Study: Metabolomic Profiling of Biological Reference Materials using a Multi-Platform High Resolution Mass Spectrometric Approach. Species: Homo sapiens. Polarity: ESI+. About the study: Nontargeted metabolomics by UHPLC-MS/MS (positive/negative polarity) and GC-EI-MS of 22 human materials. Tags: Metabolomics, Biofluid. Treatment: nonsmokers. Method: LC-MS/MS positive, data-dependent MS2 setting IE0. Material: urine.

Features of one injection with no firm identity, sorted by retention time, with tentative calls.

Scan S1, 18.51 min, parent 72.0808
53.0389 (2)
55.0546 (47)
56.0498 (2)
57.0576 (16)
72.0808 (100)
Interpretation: Ion C4H10N+, likely [M+H]+ of C4H9N; structure open. (p = 0.92).
Assigned peaks: m/z 72.0808 precursor; m/z 55.0546 C4H7+ (NH3 lost)
Ranked candidates: Pyrrolidine, C1CCNC1 as [M+H]+ 0.25; 1-amino-2-methylpropan-2-ol, CC(C)(O)CN as [M+H-H2O]+ 0.05; none of these 0.70

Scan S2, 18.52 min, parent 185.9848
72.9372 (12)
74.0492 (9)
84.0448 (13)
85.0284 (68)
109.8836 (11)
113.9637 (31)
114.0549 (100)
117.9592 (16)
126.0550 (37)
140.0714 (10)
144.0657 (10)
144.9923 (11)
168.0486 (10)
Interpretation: No annotation.

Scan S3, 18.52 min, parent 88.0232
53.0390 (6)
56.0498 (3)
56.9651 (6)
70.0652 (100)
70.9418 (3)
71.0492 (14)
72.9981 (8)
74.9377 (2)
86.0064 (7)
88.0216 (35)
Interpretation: No confident match or formula.

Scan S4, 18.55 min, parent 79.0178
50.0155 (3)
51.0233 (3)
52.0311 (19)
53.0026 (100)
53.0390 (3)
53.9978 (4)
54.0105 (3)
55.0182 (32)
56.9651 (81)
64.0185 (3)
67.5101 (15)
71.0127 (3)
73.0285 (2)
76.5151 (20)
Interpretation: Composition C5H3O+; not identified further. Possibly formed in the source.

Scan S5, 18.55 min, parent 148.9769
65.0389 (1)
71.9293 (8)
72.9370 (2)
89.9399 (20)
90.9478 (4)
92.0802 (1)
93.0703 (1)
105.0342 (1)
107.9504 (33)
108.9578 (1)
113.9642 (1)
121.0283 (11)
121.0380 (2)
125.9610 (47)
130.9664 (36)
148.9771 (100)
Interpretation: Reads as inorganic or metal-containing ion. (p = 0.80)

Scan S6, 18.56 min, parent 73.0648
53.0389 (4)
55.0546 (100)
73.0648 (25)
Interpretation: Ion C4H9O+, likely [M+H]+ of C4H8O; structure open. (p = 0.95).
Assigned peaks: m/z 73.0648 precursor; m/z 55.0546 C4H7+ (H2O lost)
Ranked candidates for C4H8O [M+H]+: Butanone, CCC(C)=O 0.41; 2-methylpropanal, CC(C)C=O 0.11; none of these 0.48

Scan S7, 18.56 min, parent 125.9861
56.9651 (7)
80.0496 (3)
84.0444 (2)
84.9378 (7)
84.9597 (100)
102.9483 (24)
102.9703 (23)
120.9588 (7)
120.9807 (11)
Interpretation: Reads as inorganic or metal-containing ion. (p = 0.80)

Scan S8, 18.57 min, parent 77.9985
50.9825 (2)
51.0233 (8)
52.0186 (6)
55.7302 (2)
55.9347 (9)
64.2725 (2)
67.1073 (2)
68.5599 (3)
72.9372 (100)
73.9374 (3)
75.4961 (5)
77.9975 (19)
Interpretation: Reads as inorganic or metal-containing ion. (p = 0.80)

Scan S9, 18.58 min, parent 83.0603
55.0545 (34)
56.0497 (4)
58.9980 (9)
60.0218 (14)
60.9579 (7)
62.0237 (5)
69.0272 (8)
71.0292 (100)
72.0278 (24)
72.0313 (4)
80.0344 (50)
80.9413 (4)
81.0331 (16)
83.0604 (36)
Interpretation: Ion C4H7N2+, likely [M+H]+ of C4H6N2; structure open. Some main peaks are unassigned, so the spectrum may be mixed.

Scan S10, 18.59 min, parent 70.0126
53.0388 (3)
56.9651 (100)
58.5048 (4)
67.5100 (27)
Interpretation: Reads as inorganic or metal-containing ion. This scan alone may not settle the call. (p = 0.78)

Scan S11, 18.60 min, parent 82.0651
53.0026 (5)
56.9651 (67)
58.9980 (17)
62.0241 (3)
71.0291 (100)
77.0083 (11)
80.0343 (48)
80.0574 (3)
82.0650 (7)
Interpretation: Composition C5H8N+; not identified further. This ion alone may not settle the call. Some main peaks are unassigned, so the spectrum may be mixed.

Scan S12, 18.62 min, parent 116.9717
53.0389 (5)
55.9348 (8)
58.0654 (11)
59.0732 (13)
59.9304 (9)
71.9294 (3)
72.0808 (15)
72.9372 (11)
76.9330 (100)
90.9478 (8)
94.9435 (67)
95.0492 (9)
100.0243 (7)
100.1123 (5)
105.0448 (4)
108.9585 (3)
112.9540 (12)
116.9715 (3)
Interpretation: Reads as inorganic or metal-containing ion. (p = 0.80)

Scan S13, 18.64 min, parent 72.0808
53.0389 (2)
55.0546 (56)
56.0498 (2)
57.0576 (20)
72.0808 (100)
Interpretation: Ion C4H10N+, likely [M+H]+ of C4H9N; structure open. (p = 0.92).
Assigned peaks: m/z 72.0808 precursor; m/z 55.0546 C4H7+ (NH3 lost)
Ranked candidates: Pyrrolidine, C1CCNC1 as [M+H]+ 0.25; 1-amino-2-methylpropan-2-ol, CC(C)(O)CN as [M+H-H2O]+ 0.05; none of these 0.70

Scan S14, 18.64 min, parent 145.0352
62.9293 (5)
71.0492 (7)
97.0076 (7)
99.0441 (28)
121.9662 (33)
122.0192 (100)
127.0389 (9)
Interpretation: Low-mass fragments fit 99.0441 C5H7O2+, 71.0492 C4H7O+.

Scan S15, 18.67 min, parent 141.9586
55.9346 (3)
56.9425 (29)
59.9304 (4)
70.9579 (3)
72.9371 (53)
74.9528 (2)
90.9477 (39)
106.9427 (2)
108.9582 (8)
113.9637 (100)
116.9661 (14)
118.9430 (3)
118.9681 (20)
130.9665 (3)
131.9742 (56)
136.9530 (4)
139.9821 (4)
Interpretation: Reads as inorganic or metal-containing ion. (p = 0.80)

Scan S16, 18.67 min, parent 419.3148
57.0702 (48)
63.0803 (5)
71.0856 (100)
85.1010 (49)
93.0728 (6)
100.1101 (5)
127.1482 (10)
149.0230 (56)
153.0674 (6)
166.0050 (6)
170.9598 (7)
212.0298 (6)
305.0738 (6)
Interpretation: Ion C26H43O4+, likely [M+H]+ of C26H42O4; structure open. Likely class: Benzene and substituted derivatives. (p = 0.95).
Assigned peaks: m/z 149.0230 C8H5O3+; m/z 127.1482 C9H19+; m/z 85.1010 C6H13+; m/z 71.0856 C5H11+; m/z 57.0702 C4H9+
Ranked candidates for C26H42O4 [M+H]+: Diisononyl phthalate, CC(C)CCCCCCOC(=O)c1ccccc1C(=O)OCCCCCCC(C)C 0.30; Bis(3,5,5-trimethylhexyl) phthalate, CC(CCOC(=O)c1ccccc1C(=O)OCCC(C)CC(C)(C)C)CC(C)(C)C 0.05; bis(2,4-dimethylheptyl) benzene-1,2-dicarboxylate, CCCC(C)CC(C)COC(=O)c1ccccc1C(=O)OCC(C)CC(C)CCC 0.03; none of these 0.62

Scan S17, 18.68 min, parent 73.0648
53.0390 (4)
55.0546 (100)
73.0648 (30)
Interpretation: Ion C4H9O+, likely [M+H]+ of C4H8O; structure open. (p = 0.88).
Assigned peaks: m/z 73.0648 precursor; m/z 55.0546 C4H7+ (H2O lost)
Ranked candidates for C4H8O [M+H]+: Butanal, CCCC=O 0.18; 2-methylpropanal, CC(C)C=O 0.09; Butanone, CCC(C)=O 0.07; Cyclobutanol, OC1CCC1 0.05; Tetrahydrofuran, C1CCOC1 0.03; none of these 0.58

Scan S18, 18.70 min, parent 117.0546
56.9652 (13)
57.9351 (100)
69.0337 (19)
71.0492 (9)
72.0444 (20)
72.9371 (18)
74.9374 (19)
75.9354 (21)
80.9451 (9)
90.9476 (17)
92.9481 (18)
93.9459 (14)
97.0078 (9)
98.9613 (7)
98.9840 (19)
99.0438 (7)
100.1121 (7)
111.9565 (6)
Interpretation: Ion C5H9O3+, likely [M+H]+ of C5H8O3; structure open. Some main peaks are unassigned, so the spectrum may be mixed.

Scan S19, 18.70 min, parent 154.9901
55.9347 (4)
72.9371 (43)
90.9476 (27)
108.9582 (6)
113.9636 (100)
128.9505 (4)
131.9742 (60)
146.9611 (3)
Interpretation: Reads as inorganic or metal-containing ion. (p = 0.80)

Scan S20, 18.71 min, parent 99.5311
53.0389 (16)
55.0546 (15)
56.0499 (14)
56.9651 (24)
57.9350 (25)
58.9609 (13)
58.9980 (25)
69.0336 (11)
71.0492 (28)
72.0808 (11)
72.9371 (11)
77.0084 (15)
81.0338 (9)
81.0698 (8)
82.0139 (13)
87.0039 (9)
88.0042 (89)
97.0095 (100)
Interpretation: Not annotated.

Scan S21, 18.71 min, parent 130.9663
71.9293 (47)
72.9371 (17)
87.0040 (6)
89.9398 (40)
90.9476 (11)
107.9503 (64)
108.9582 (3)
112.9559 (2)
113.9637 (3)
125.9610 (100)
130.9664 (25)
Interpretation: Reads as inorganic or metal-containing ion. (p = 0.80)

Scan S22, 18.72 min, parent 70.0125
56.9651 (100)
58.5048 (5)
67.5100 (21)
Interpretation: Reads as inorganic or metal-containing ion. This scan alone may not settle the call. (p = 0.78)

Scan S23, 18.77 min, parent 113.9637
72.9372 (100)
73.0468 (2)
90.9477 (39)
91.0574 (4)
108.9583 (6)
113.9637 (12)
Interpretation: Reads as iron adduct ion (FeC2H4NO+). (p = 0.97)

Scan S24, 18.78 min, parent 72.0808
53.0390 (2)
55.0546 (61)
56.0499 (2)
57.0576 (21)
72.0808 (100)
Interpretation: Ion C4H10N+, likely [M+H]+ of C4H9N; structure open. (p = 0.92).
Assigned peaks: m/z 72.0808 precursor; m/z 55.0546 C4H7+ (NH3 lost)
Ranked candidates: Pyrrolidine, C1CCNC1 as [M+H]+ 0.25; 1-amino-2-methylpropan-2-ol, CC(C)(O)CN as [M+H-H2O]+ 0.05; none of these 0.70

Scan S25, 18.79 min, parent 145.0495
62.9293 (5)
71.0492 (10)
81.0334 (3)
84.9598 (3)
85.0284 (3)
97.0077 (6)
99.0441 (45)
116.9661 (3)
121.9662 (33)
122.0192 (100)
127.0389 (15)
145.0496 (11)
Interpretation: Composition C6H9O4+; not identified further. Some main peaks are unassigned, so the spectrum may be mixed.
